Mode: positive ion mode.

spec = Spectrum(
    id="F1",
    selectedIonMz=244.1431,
    peaks={102.0923: (100, "C5H12NO+"), 202.1051: 77, 99.0428: 44, 101.0196: 40, 159.1246: 32, 145.0450: 26, 123.1141: 24, 128.1045: 24, 176.9389: 24, 120.9401: 21, 188.0914: 20, 186.9276: 11, 63.9815: 9, 144.9889: 9}
)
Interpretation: Likely Procarbazine, CNNCc1ccc(C(=O)NC(C)C)cc1 (C12H19N3O, [M+Na]+). This ion alone may not settle the call. Estimated probability 0.82. Elutes at 168 s.

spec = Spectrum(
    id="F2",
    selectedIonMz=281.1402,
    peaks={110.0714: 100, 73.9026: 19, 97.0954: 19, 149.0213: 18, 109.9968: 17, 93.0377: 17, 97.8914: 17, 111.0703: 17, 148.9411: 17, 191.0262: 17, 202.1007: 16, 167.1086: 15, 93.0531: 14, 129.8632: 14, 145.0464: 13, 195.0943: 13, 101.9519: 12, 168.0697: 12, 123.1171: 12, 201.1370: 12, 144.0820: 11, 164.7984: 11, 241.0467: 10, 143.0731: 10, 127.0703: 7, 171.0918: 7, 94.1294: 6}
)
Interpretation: [M+H]+ of C16H16N4O; a weak lead is Histidine beta naphthylamide, NC(Cc1cnc[nH]1)C(=O)Nc1ccc2ccccc2c1 or something close to it. Some main peaks are unassigned, so the spectrum may be mixed. Elutes at 177 s.

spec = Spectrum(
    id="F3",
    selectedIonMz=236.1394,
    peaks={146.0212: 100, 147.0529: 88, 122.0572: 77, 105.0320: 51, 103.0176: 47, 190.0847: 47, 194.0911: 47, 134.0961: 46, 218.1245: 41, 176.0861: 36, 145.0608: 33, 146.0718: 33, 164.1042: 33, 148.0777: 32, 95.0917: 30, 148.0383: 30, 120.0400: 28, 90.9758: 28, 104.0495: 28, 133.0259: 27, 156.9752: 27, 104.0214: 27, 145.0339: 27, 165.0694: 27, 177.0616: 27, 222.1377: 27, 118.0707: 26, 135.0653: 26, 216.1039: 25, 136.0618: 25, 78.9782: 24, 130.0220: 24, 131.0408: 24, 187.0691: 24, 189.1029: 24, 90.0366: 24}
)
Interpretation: Tentative composition C12H18N3O2+. This spectrum alone may not be enough to confirm it. Some main peaks are unassigned, so the spectrum may be mixed. Elutes at 178 s.

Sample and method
MS platform: maXis
Sample: run type: standard; dose: 10 µM; extract: methanol
Data set: NIH Pharmacologically Active Library
